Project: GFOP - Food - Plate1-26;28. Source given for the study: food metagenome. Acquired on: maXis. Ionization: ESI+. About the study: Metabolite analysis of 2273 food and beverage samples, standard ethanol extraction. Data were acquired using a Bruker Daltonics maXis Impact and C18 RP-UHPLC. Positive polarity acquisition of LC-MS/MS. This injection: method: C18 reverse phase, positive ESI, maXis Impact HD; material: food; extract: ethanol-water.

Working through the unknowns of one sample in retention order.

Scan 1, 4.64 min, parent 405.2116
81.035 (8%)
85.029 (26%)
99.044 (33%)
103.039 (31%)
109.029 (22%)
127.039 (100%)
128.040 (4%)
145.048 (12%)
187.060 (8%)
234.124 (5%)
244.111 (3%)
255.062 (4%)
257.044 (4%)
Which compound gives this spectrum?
Ion formula probably C19H33O9+.
Fragment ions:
  85.029 = C4H5O2+
  99.044 = C5H7O2+
  103.039 = C4H7O3+
  109.029 = C6H5O2+
  127.039 = C6H7O3+
  145.048 = C6H9O4+
  187.060 = C8H11O5+

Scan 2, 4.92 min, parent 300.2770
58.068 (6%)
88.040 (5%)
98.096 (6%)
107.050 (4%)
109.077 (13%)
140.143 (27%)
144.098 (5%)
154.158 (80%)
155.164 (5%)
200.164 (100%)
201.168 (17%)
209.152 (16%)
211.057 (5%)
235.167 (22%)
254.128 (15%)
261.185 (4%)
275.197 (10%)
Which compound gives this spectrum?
By mass alone: 98.096 C6H12N+.

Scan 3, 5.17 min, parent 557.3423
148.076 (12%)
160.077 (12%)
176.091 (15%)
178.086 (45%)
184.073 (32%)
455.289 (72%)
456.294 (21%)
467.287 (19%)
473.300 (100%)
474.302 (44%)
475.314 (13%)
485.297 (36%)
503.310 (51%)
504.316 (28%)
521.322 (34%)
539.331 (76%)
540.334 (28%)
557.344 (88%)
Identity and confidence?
Ranked ion formulas (unconfirmed): C28H49N2O9+ (score 0.43, explains 97%). Precursor loses H2O to 539.331, 2 H2O to 521.322, 3 H2O to 503.310.

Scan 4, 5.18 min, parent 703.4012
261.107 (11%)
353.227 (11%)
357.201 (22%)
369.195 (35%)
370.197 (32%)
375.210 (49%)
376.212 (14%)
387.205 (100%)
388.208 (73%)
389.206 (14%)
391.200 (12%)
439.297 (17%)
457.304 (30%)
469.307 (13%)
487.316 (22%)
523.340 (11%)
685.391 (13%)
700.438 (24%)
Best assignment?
Precursor loses H2O to 685.391, C6H12O6 to 523.340.

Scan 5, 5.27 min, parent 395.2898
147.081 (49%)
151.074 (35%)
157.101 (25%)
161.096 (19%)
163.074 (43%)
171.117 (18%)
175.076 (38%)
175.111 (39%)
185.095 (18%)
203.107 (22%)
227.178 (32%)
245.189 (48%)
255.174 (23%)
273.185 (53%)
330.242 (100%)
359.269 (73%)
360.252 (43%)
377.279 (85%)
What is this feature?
Ion formula probably C22H39N2O4+. This scan alone may not settle the call.
Fragment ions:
  147.081 = C10H11O+
  151.074 = C9H11O2+
  157.101 = C12H13+
  161.096 = C11H13O+
  163.074 = C10H11O2+
  171.117 = C13H15+
  175.076 = C11H11O2+
  175.111 = C12H15O+
  185.095 = C13H13O+
  203.107 = C13H15O2+ (C9H24N2O2 lost)
  245.189 = C17H25O+ (C5H14N2O3 lost)
  330.242 = C21H32NO2+ (CH7NO2 lost)
  359.269 = C22H35N2O2+ (2 H2O lost)
  360.252 = C22H34NO3+ (H2O + NH3 lost)
  377.279 = C22H37N2O3+ (H2O lost)

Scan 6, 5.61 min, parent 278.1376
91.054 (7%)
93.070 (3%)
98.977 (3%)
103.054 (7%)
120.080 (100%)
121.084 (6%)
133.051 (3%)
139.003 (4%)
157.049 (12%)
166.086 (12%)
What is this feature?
Tentatively 2-(5-oxohexanoylamino)-3-phenylpropanoic acid, CC(=O)CCCC(=O)NC(Cc1ccccc1)C(=O)O or a related isomer (C15H19NO4, [M+H]+). Likely class: Carboxylic acids and derivatives.
Ranked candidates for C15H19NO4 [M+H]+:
  2-(5-oxohexanoylamino)-3-phenylpropanoic acid, CC(=O)CCCC(=O)NC(Cc1ccccc1)C(=O)O 0.24
  CCCC(=O)CC(=O)NC(Cc1ccccc1)C(=O)O (in silico) 0.03
  none of these 0.73
Fragment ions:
  91.054 = C7H7+ (C8H13NO4 lost)
  103.054 = C8H7+ (C7H13NO4 lost)
  120.080 = C8H10N+ (C7H10O4 lost)
  157.049 = C7H9O4+ (C8H11N lost)
  166.086 = C9H12NO2+ (C6H8O2 lost)

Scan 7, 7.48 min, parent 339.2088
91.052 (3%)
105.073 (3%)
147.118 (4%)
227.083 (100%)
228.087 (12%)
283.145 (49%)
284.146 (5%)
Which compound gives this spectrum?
Ranked ion formulas (unconfirmed): C21H27N2O2+ (score 0.22, explains 79%); C18H31N2O2S+ (score 0.15, explains 73%). Precursor loses C4H8 to 283.145.

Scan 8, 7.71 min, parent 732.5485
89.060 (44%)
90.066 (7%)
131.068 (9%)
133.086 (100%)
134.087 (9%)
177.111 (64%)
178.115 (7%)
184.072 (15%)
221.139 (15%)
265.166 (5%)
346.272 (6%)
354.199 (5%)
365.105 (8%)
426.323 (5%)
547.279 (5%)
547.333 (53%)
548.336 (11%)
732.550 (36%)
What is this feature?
C36H78NO13+; most likely C36H74O13 as [M+NH4]+. No structure assigned. Likely class: Organooxygen compounds.
Ranked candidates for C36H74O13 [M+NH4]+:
  CCCCCCCCCCCCOCCOCCOCCOCCOCCOCCOCCOCCOCCOCCOCCOCCO 0.24
  CCCCCCCCCCC(C)OCCOCCOCCOCCOCCOCCOCCOCCOCCOCCOCCOCCO (in silico) 0.04
  none of these 0.72
Fragment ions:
  89.060 = C4H9O2+
  133.086 = C6H13O3+
  177.111 = C8H17O4+
  221.139 = C10H21O5+
  265.166 = C12H25O6+
  346.272 = C22H36NO2+
  547.333 = C24H51O13+ (C12H27N lost)
  732.550 = precursor

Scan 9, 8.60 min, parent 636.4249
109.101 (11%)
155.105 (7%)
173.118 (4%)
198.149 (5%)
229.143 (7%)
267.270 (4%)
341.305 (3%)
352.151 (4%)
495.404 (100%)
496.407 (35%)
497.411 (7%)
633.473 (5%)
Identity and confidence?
A weak lead: PE 27:1;O, C32H62NO9P, [M+H]+.
Fragment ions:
  109.101 = C8H13+
  155.105 = C9H15O2+
  173.118 = C9H17O3+
  198.149 = C11H20NO2+
  229.143 = C12H21O4+
  352.151 = C14H27NO7P+
  495.404 = C30H55O5+ (C2H8NO4P lost)

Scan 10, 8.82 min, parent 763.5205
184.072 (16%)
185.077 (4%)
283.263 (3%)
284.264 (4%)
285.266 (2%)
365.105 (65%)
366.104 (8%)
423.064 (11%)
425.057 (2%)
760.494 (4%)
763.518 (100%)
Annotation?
Tentatively CCCCCCCCCCCCCCCC(=O)OCCOCCOCCOCCOCCOCCOCCOCCOCCOCCOCCO or a related isomer (C38H76O13, [M+Na]+). This ion alone may not settle the call.
Fragment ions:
  283.263 = C18H35O2+
  763.518 = precursor

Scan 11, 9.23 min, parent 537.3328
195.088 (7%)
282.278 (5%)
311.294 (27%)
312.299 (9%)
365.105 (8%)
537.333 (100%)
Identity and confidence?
Ion formula probably C32H50KO4+. This ion alone may not settle the call.

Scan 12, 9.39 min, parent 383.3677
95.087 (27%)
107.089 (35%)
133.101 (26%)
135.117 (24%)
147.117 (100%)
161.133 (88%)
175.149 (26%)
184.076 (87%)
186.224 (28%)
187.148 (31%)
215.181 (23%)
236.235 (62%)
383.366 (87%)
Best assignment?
By mass alone: 161.133 C12H17+, 147.117 C11H15+, 135.117 C10H15+, 133.101 C10H13+, 95.087 C7H11+.

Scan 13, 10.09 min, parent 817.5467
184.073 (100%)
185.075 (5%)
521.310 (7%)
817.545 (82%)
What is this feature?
Ion formula probably C44H79N2NaO8P+. This ion alone may not settle the call.

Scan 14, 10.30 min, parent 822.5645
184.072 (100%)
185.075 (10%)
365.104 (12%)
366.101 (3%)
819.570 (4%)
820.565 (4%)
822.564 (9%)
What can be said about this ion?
Probably PC 38:6;O, C46H80NO9P, as [M+H]+.
Fragment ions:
  184.072 = C5H15NO4P+
  822.564 = precursor

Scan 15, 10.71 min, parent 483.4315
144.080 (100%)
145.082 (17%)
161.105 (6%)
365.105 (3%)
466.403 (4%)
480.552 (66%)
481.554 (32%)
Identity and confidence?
Composition C32H55N2O+; not identified further. This scan alone may not settle the call. Much of the strong signal is not assigned to this ion.

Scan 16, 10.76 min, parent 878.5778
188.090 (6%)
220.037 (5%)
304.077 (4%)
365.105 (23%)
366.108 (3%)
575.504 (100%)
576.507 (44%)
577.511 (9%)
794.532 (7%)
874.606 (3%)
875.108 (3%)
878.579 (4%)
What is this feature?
Tentatively CCCCCC=CCC=CCCCCCCCC(=O)OC(COC(=O)CCCCCCCCCCCCCCC)COP(=O)(O)OCCNCC1(O)OCC(O)C(O)C1O or a related isomer (C45H84NO13P, [M+H]+).
Ranked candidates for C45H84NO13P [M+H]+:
  CCCCCC=CCC=CCCCCCCCC(=O)OC(COC(=O)CCCCCCCCCCCCCCC)COP(=O)(O)OCCNCC1(O)OCC(O)C(O)C1O 0.59
  none of these 0.41
Fragment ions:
  188.090 = C8H14NO4+
  575.504 = C37H67O4+
  794.532 = C44H77NO9P+ (CH8O4 lost)
  878.579 = precursor

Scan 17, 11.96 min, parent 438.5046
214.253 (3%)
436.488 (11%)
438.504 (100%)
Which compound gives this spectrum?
Ion formula probably C30H64N+.

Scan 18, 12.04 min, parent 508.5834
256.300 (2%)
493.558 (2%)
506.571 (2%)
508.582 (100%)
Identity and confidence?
Composition C35H74N+; not identified further.
Ranked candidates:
  dimethyl-octadecyl-pentadecylazanium, CCCCCCCCCCCCCCCCCC[N+](C)(C)CCCCCCCCCCCCCCC as [M]+ 0.21
  N-hexadecyl-N-methyloctadecan-1-amine, CCCCCCCCCCCCCCCCCCN(C)CCCCCCCCCCCCCCCC as [M+H]+ 0.07
  none of these 0.72
Fragment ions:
  256.300 = C17H38N+
  508.582 = precursor

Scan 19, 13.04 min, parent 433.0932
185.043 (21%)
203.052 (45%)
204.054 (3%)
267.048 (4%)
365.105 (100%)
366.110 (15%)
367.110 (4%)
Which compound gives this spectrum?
Ranked ion formulas (unconfirmed): C19H22NaO8S+ (score 0.14, explains 83%).

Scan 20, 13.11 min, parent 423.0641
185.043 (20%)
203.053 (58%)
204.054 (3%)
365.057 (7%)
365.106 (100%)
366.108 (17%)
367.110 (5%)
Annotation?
Ranked ion formulas (unconfirmed): C14H21ClNaO11+ (score 0.10, explains 80%).
